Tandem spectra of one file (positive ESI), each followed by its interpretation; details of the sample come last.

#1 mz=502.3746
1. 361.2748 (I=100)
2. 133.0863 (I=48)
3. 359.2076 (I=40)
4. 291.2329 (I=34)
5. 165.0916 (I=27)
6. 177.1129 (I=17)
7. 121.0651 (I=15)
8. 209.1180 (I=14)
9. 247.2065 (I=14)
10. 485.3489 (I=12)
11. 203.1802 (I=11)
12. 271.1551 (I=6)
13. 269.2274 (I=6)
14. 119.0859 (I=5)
Ion formula C27H52NO7+; adduct and structure open. RT = 410 s.
Fragment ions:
  485.3489: C27H49O7+ (NH3 lost)
  359.2076: C18H31O7+ (C9H21N lost)
  271.1551: C14H23O5+
  269.2274: C20H29+
  247.2065: C17H27O+
  209.1180: C12H17O3+
  203.1802: C15H23+
  165.0916: C10H13O2+
  121.0651: C8H9O+
  119.0859: C9H11+

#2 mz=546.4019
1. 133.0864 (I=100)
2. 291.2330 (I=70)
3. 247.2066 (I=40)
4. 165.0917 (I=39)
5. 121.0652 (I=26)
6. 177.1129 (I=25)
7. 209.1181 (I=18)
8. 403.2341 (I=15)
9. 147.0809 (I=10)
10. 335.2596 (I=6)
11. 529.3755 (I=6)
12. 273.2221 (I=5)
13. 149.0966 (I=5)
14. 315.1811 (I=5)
Tentatively CCCCCCCCCc1ccc(OCCOCCOCCOCCOCCOCCOCCO)cc1 or a related isomer (C29H52O8, [M+NH4]+). RT = 403 s.
Fragment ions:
  529.3755: C29H53O8+ (NH3 lost)
  403.2341: C20H35O8+ (C9H21N lost)
  315.1811: C16H27O6+
  291.2330: C19H31O2+
  273.2221: C19H29O+
  247.2066: C17H27O+
  209.1181: C12H17O3+
  165.0917: C10H13O2+
  149.0966: C10H13O+
  147.0809: C10H11O+
  121.0652: C8H9O+
Possible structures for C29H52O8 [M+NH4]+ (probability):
  21% CCCCCCCCCc1ccc(OCCOCCOCCOCCOCCOCCOCCO)cc1
  17% CCCCCCC(C)(C)c1ccc(OCCOCCOCCOCCOCCOCCOCCO)cc1
  62% other

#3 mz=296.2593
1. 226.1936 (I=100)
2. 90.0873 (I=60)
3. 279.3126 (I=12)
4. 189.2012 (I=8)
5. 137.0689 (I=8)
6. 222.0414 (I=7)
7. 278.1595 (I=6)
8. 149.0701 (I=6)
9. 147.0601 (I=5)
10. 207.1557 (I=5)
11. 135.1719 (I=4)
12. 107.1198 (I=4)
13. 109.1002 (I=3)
Tentative composition C18H34NO2+. RT = 403 s

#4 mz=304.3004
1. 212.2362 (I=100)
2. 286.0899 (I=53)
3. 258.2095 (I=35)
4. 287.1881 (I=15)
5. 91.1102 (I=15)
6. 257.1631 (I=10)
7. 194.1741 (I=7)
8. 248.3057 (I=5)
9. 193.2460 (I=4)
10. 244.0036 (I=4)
Tentative composition C21H38N+. Some main peaks are unassigned, so the spectrum may be mixed. RT = 388 s

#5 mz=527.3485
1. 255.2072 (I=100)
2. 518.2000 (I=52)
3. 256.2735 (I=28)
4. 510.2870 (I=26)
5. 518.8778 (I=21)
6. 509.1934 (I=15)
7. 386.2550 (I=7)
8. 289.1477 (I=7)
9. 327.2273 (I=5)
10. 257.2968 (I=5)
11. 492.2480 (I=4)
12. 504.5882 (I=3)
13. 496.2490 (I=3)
Tentative composition C31H47N2O5+. Some main peaks are unassigned, so the spectrum may be mixed. RT = 412 s

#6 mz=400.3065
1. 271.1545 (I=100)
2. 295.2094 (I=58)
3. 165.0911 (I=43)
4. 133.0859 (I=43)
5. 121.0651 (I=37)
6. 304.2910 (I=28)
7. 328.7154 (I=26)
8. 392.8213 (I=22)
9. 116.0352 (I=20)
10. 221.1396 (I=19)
Ion formula C22H42NO5+; adduct and structure open. RT = 380 s.
Fragment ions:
  271.1545: C14H23O5+ (C8H19N lost)
  165.0911: C10H13O2+
  121.0651: C8H9O+
  116.0352: C4H6NO3+
Possible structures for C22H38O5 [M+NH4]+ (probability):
  30% misoprostol, CCCCC(C)(O)CC=CC1C(O)CC(=O)C1CCCCCCC(=O)OC
  70% other

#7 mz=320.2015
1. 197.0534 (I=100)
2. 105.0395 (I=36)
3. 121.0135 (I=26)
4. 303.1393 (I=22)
Tentative composition C22H26NO+. A better scan would help confirm this. Some main peaks are unassigned, so the spectrum may be mixed. RT = 406 s

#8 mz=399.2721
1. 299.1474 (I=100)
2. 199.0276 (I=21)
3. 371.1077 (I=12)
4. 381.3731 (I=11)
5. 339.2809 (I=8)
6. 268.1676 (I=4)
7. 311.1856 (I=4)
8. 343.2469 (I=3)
Ion C20H40NaO6+, likely [M+Na]+ of C20H40O6; structure open. This ion alone may not settle the call. RT = 410 s.
Fragment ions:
  299.1474: C13H24NaO6+ (C7H16 lost)

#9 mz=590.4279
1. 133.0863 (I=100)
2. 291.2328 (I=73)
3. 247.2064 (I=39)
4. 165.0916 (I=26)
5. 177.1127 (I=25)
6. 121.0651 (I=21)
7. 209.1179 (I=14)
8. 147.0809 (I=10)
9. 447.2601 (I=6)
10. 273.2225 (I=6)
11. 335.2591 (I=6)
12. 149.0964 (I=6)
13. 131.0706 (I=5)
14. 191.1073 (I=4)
Tentatively CCCCCCCCCc1ccc(OCCOCCOCCOCCOCCOCCOCCOCCO)cc1 or a related isomer (C31H56O9, [M+NH4]+). Likely class: Phenol ethers. RT = 397 s.
Fragment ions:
  447.2601: C22H39O9+ (C9H21N lost)
  291.2328: C19H31O2+
  273.2225: C19H29O+
  247.2064: C17H27O+
  209.1179: C12H17O3+
  191.1073: C12H15O2+
  165.0916: C10H13O2+
  149.0964: C10H13O+
  147.0809: C10H11O+
  131.0706: C6H11O3+
  121.0651: C8H9O+
Possible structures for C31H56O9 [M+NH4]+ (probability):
  40% CCCCCCCCCc1ccc(OCCOCCOCCOCCOCCOCCOCCOCCO)cc1
  8% CCCCCCC(C)(C)c1ccc(OCCOCCOCCOCCOCCOCCOCCOCCO)cc1
  4% CCCCC(CCCC)c1ccc(OCCOCCOCCOCCOCCOCCOCCOCCO)cc1
  4% CCC(C)CCC(CC)c1ccc(OCCOCCOCCOCCOCCOCCOCCOCCO)cc1
  44% other

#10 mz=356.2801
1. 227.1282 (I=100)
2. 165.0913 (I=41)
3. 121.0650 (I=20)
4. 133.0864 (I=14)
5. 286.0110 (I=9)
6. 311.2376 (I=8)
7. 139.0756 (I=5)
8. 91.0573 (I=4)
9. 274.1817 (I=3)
[M+NH4]+ of C20H34O4; best candidate, uncertain: CC(C)(C)CC(C)(C)c1ccc(OCCOCCOCCO)cc1. Likely class: Benzene and substituted derivatives. RT = 388 s.
Fragment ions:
  227.1282: C12H19O4+ (C8H19N lost)
  165.0913: C10H13O2+ (C10H25NO2 lost)
  139.0756: C8H11O2+
  121.0650: C8H9O+
Possible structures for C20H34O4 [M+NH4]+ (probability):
  63% CC(C)(C)CC(C)(C)c1ccc(OCCOCCOCCO)cc1
  6% CCCCCC(C)(C)c1ccc(OCCOCCOCCO)cc1
  31% other

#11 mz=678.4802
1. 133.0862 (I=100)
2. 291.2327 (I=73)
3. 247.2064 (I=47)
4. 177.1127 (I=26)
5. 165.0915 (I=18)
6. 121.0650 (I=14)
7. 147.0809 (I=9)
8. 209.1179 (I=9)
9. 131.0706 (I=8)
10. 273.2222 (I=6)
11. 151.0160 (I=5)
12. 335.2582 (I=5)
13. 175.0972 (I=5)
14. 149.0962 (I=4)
Tentatively CCCCCCCCCc1ccc(OCCOCCOCCOCCOCCOCCOCCOCCOCCOCCO)cc1 or a related isomer (C35H64O11, [M+NH4]+). Likely class: Phenol ethers. RT = 390 s.
Fragment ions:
  335.2582: C21H35O3+
  291.2327: C19H31O2+
  273.2222: C19H29O+
  247.2064: C17H27O+
  209.1179: C12H17O3+
  177.1127: C8H17O4+
  175.0972: C8H15O4+
  165.0915: C10H13O2+
  149.0962: C10H13O+
  147.0809: C10H11O+
  133.0862: C6H13O3+
  131.0706: C6H11O3+
  121.0650: C8H9O+
Possible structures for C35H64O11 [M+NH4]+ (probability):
  34% CCCCCCCCCc1ccc(OCCOCCOCCOCCOCCOCCOCCOCCOCCOCCO)cc1
  6% CC(C)CC(C)CC(C)c1ccc(OCCOCCOCCOCCOCCOCCOCCOCCOCCOCCO)cc1
  6% CCC(C)CCC(CC)c1ccc(OCCOCCOCCOCCOCCOCCOCCOCCOCCOCCO)cc1
  4% CCCCCCC(C)(C)c1ccc(OCCOCCOCCOCCOCCOCCOCCOCCOCCOCCO)cc1
  3% CC(C)CCCCCCc1ccc(OCCOCCOCCOCCOCCOCCOCCOCCOCCOCCO)cc1
  47% other

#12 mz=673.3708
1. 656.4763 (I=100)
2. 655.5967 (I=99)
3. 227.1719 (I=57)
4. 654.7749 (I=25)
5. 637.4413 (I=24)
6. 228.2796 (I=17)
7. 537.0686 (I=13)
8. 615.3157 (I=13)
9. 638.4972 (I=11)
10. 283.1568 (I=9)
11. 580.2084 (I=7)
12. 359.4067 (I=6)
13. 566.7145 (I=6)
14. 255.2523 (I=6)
Ion formula C36H53N2O10+; adduct and structure open. This ion alone may not settle the call. Some main peaks are unassigned, so the spectrum may be mixed. RT = 378 s

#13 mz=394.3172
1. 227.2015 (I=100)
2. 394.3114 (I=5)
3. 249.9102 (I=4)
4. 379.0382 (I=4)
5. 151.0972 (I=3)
Ion formula C20H44NO6+; adduct and structure open. A better scan would help confirm this. Some main peaks are unassigned, so the spectrum may be mixed. RT = 407 s

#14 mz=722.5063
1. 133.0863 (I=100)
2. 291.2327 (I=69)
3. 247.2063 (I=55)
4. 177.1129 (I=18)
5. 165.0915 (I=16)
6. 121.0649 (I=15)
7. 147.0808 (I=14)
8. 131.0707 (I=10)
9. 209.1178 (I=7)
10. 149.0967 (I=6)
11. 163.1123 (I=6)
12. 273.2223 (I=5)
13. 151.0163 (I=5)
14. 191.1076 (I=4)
Tentatively CCCCCCCCCc1ccc(OCCOCCOCCOCCOCCOCCOCCOCCOCCOCCOCCO)cc1 or a related isomer (C37H68O12, [M+NH4]+). Likely class: Phenol ethers. RT = 385 s.
Fragment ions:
  291.2327: C19H31O2+
  273.2223: C19H29O+
  247.2063: C17H27O+
  209.1178: C12H17O3+
  191.1076: C12H15O2+
  177.1129: C8H17O4+
  165.0915: C10H13O2+
  163.1123: C11H15O+
  149.0967: C10H13O+
  147.0808: C10H11O+
  133.0863: C6H13O3+
  131.0707: C6H11O3+
  121.0649: C8H9O+
Possible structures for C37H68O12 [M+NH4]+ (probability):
  39% CCCCCCCCCc1ccc(OCCOCCOCCOCCOCCOCCOCCOCCOCCOCCOCCO)cc1
  5% CCCCCCC(C)(C)c1ccc(OCCOCCOCCOCCOCCOCCOCCOCCOCCOCCOCCO)cc1
  5% CCC(C)CCC(CC)c1ccc(OCCOCCOCCOCCOCCOCCOCCOCCOCCOCCOCCO)cc1
  4% CCCCCC(C)(CC)c1ccc(OCCOCCOCCOCCOCCOCCOCCOCCOCCOCCOCCO)cc1
  47% other

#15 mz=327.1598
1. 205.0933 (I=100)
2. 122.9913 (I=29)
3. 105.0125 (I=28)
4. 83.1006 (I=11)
Tentative composition C20H23O4+. A better scan would help confirm this. Some main peaks are unassigned, so the spectrum may be mixed. RT = 396 s

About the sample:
Organism: Homo sapiens
MS platform: LTQ Orbitrap Velos
Study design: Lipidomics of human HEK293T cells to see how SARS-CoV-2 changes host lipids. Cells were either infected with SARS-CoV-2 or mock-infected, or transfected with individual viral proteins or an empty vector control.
Material: cells
Strain: HEK293T-ACE2
Treatment: mock infection
Dataset: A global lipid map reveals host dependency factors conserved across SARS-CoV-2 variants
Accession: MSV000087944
